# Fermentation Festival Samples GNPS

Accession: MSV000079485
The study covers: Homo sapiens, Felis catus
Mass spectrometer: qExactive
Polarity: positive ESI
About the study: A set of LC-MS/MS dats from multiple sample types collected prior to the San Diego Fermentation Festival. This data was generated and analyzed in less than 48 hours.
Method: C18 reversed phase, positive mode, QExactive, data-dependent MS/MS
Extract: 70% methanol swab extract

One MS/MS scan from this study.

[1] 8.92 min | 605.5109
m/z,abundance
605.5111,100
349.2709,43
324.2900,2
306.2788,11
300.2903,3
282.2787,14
No annotation.
